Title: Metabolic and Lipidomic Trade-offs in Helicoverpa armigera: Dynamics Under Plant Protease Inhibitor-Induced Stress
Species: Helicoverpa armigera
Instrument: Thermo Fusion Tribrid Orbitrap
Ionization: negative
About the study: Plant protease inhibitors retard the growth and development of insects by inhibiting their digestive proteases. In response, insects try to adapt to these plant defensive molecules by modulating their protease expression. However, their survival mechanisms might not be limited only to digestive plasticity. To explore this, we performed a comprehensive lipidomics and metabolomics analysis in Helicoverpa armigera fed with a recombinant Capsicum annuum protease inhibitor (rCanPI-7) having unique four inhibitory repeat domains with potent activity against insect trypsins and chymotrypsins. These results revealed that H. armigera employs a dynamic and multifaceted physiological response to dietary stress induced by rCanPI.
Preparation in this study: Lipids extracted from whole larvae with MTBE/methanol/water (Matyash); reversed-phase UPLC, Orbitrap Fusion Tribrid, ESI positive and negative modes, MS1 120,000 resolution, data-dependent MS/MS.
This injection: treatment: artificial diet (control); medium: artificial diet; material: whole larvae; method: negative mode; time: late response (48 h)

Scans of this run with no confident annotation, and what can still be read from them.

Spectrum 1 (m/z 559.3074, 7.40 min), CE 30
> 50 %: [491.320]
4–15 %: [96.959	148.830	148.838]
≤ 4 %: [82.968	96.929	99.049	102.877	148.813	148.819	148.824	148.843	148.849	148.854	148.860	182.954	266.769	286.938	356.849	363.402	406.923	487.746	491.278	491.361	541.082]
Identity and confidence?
Tentatively CCC(C=CC(C)C1CCC2C3CC=C4CC(OS(=O)(=O)O)CCC4(C)C3CCC12C)C(C)C or a related isomer (C29H48O4S, [M-H+HCOONa]-). Another ion of the same compound would help confirm this. (p = 0.66).
Peak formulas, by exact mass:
  96.959 HO4S-

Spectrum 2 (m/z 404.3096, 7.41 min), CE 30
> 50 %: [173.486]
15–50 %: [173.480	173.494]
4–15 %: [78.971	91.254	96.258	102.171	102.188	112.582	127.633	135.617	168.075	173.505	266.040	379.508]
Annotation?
Ion formula probably C22H43O6-. The selected precursor is its M+1 isotope peak.

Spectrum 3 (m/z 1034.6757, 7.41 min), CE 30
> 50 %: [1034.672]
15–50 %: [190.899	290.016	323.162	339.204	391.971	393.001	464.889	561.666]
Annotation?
Tentatively Surfactin C, CC(C)CCCCCCCCCC1CC(O)=NC(CCC(=O)O)C(O)=NC(CC(C)C)C(O)=NC(CC(C)C)C(O)=NC(C(C)C)C(O)=NC(CC(=O)O)C(O)=NC(CC(C)C)C(O)=NC(CC(C)C)C(=O)O1 or a related isomer (C53H93N7O13, [M-H]-). (p = 0.61).
Structure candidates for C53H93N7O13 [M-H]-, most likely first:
  Surfactin C, CC(C)CCCCCCCCCC1CC(O)=NC(CCC(=O)O)C(O)=NC(CC(C)C)C(O)=NC(CC(C)C)C(O)=NC(C(C)C)C(O)=NC(CC(=O)O)C(O)=NC(CC(C)C)C(O)=NC(CC(C)C)C(=O)O1 0.61
  CCC(C)CCCCCCCCC1CC(O)=NC(CCC(=O)O)C(O)=NC(CC(C)C)C(O)=NC(CC(C)C)C(O)=NC(C(C)C)C(O)=NC(CC(=O)O)C(O)=NC(CC(C)C)C(O)=NC(CC(C)C)C(=O)O1 0.04
  other 0.35

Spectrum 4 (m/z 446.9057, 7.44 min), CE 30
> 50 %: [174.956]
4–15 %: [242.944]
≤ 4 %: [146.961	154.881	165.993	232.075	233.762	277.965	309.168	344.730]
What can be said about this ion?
Reads as inorganic or metal-containing ion. This scan alone may not settle the call. (p = 0.78)

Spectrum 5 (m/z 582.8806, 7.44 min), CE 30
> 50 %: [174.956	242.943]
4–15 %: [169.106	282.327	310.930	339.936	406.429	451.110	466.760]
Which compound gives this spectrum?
Reads as inorganic or metal-containing ion. (p = 0.80)

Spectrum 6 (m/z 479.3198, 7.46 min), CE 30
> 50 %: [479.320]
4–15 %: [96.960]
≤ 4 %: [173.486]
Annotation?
[M-H]- of C28H48O4S; probably CC(C)C(C)CCC(C)C1CCC2C3CC=C4CC(OS(=O)(=O)O)CCC4(C)C3CCC12C or a near isomer. This scan alone may not settle the call. (p = 0.74).
Peak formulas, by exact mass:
  479.320 C28H47O4S- precursor
  96.960 HO4S-
Structure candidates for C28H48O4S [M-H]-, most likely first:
  CC(C)C(C)CCC(C)C1CCC2C3CC=C4CC(OS(=O)(=O)O)CCC4(C)C3CCC12C 0.22
  CC1CCC2(C)C(=CCC3C2CCC2(C)C(C(C)CCC(OS(=O)(=O)O)C(C)C)CCC32)C1 0.04
  C=C(CCC(C)C1CCC2C3CCC4CC(OS(=O)(=O)O)CCC4(C)C3CCC12C)C(C)C 0.04
  other 0.70

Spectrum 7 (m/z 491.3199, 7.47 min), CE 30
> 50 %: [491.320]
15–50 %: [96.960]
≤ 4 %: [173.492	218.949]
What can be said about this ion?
[M-H]- of C29H48O4S; probably CCC(C=CC(C)C1CCC2C3CC=C4CC(OS(=O)(=O)O)CCC4(C)C3CCC12C)C(C)C or a near isomer. Likely class: Steroids and steroid derivatives. (p = 0.72).
Peak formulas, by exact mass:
  491.320 C29H47O4S- precursor
  96.960 HO4S-
Structure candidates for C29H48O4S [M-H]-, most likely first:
  Hymenosulfate, CC(=CC(C)C1CCC2C3CC=C4CC(OS(=O)(=O)O)CCC4(C)C3CCC12C)C(C)C(C)C 0.10
  CCC(C=CC(C)C1CCC2C3CC=C4CC(OS(=O)(=O)O)CCC4(C)C3CCC12C)C(C)C 0.07
  C=C(C)C(C)C=CC(C)C1CCC2(C)C3CCC4CC(OS(=O)(=O)O)CCC4(C)C3CCC12C 0.05
  CC(C)C(CCC(C)C1CCC2C3CC=C4C5CC5(C)CCC4(C)C3CCC12C)OS(=O)(=O)O 0.04
  other 0.74

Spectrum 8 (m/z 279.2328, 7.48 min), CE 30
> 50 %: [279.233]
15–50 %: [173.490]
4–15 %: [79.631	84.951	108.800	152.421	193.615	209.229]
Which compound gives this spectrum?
Ion formula probably C18H31O2-. This scan alone may not settle the call.

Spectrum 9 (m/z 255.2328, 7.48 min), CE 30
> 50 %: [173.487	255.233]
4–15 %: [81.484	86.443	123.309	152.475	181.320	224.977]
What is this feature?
Ion formula probably C16H31O2-. This scan alone may not settle the call.

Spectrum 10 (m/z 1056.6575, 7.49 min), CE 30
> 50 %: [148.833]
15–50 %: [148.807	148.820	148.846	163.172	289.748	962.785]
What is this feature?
Ion formula probably C53H91N7NaO13-. Another ion of the same compound would help confirm this. Some main peaks are unassigned, so the spectrum may be mixed.

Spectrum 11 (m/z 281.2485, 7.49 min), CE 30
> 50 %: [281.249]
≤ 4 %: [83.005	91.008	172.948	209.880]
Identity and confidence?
Ion formula probably C18H33O2-. Possibly formed in the source.

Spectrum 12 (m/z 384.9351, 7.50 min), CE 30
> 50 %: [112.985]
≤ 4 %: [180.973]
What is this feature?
Reads as salt cluster ion (C6O6F9Na2-). (p = 0.96)

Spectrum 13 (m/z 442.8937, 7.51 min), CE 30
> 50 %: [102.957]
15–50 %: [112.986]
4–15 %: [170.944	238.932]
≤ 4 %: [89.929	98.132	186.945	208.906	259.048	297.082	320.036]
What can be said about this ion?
Reads as inorganic or metal-containing ion. (p = 0.80)

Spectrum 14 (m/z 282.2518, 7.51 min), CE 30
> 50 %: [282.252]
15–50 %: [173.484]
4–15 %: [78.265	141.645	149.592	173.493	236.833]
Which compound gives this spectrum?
Ion formula probably C18H33O2-. The selected precursor is its M+1 isotope peak.

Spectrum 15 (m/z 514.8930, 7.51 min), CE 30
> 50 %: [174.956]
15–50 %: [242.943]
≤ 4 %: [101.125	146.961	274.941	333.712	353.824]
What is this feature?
Reads as inorganic or metal-containing ion. This scan alone may not settle the call. (p = 0.78)

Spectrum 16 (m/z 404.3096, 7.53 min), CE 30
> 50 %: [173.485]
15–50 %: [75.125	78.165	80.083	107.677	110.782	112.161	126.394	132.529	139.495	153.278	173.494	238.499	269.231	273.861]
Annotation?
Ion formula probably C22H43O6-. The selected precursor is its M+1 isotope peak.

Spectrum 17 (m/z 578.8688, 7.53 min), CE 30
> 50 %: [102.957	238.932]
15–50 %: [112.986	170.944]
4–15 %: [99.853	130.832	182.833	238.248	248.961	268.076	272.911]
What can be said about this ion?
Reads as inorganic or metal-containing ion. (p = 0.80)

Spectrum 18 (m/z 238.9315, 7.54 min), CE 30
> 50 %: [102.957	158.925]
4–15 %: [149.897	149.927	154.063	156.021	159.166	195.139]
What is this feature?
Reads as inorganic or metal-containing ion. This scan alone may not settle the call. (p = 0.78)

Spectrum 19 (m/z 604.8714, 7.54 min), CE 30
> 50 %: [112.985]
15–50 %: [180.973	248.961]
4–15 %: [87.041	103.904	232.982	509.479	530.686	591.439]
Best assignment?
Reads as inorganic or metal-containing ion. (p = 0.80) The spectrum may be mixed.
